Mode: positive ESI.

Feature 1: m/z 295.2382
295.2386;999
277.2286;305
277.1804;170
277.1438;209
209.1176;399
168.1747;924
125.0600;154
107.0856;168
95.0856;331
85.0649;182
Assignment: Tentative composition C17H31N2O2+. A better scan would help confirm this. Eluted at 404 s.
Fragment ions: 85.0649 C5H9O+; 95.0856 C7H11+; 107.0856 C8H11+; 125.0600 C7H9O2+; 168.1747 C11H22N+; 277.2286 C17H29N2O+ (H2O lost); 295.2386 C17H31N2O2+ precursor

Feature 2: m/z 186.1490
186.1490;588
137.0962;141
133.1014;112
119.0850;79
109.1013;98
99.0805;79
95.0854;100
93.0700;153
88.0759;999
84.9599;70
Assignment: Ion C10H20NO2+, likely [M+H]+ of C10H19NO2; structure open. Eluted at 373 s.
Fragment ions: 88.0759 C4H10NO+ (C6H10O lost); 93.0700 C7H9+ (C3H11NO2 lost); 95.0854 C7H11+ (C3H9NO2 lost); 99.0805 C6H11O+ (C4H9NO lost); 109.1013 C8H13+ (C2H7NO2 lost); 119.0850 C9H11+ (CH9NO2 lost); 133.1014 C10H13+ (2 H2O + NH3 lost); 137.0962 C9H13O+ (CH7NO lost); 186.1490 C10H20NO2+ precursor
Structure candidates for C10H19NO2 [M+H]+, most likely first: 1-morpholin-4-ylhexan-1-one, CCCCCC(=O)N1CCOCC1 (25%); not listed (75%)

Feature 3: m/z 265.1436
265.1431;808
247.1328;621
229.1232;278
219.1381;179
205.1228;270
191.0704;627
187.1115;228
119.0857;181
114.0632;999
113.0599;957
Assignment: The ion is C15H21O4+. Eluted at 382 s.
Fragment ions: 113.0599 C6H9O2+; 119.0857 C9H11+; 187.1115 C13H15O+ (C2H6O3 lost); 191.0704 C11H11O3+ (C4H10O lost); 205.1228 C13H17O2+ (C2H4O2 lost); 219.1381 C14H19O2+ (CH2O2 lost); 229.1232 C15H17O2+ (2 H2O lost); 247.1328 C15H19O3+ (H2O lost); 265.1431 C15H21O4+ precursor

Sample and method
Source given for the study: environmental samples
Mass spectrometer: Q Exactive
Study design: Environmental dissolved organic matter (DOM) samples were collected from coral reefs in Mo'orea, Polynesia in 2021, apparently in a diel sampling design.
Setting: coral reef
Material: reef water dissolved organic matter
Data set: Moorea2021 Diel PearlJam Recharge
MassIVE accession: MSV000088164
